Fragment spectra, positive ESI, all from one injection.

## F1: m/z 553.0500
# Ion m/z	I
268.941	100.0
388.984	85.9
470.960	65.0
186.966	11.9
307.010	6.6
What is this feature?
Reads as inorganic or metal-containing ion. Elutes at 2.7 min.

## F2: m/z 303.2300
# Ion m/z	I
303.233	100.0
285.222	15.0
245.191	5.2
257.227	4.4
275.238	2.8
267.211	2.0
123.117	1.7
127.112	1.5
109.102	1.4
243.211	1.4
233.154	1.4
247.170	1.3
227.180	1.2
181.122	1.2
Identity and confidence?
Peaks explained: 285.222 C20H29O+, 245.191 C17H25O+. Best ion formula, uncertain: C20H31O2+. Elutes at 7.0 min.

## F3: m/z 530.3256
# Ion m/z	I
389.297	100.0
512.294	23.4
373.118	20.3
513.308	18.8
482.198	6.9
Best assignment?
The ion is C27H49NO7P+. This scan alone may not settle the call. Elutes at 7.7 min.

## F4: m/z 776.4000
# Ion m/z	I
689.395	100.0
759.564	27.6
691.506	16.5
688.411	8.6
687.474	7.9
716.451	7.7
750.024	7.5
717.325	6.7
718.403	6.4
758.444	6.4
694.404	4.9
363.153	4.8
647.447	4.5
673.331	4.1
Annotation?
Tentatively Vindesine, CCC1(O)CC2CN(CCc3c([nH]c4ccccc34)C(C(=O)OC)(c3cc4c(cc3OC)N(C)C3C(O)(C(N)=O)C(O)C5(CC)C=CCN6CCC43C65)C2)C1 (C43H55N5O7, [M+Na]+). Elutes at 10.0 min.
Structure candidates for C43H55N5O7 [M+Na]+, most likely first: 0.58 Vindesine, CCC1(O)CC2CN(CCc3c([nH]c4ccccc34)C(C(=O)OC)(c3cc4c(cc3OC)N(C)C3C(O)(C(N)=O)C(O)C5(CC)C=CCN6CCC43C65)C2)C1; 0.42 other

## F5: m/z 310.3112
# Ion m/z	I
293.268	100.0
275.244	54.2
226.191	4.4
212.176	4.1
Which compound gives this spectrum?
Best ion formula, uncertain: C20H40NO+. Elutes at 11.5 min.

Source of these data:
Species: Homo sapiens
MS platform: LTQ Velos ETD
Clinical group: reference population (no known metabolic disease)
Method: lipidomics LC-MS/MS positive mode
Material: cerebrospinal fluid
Title: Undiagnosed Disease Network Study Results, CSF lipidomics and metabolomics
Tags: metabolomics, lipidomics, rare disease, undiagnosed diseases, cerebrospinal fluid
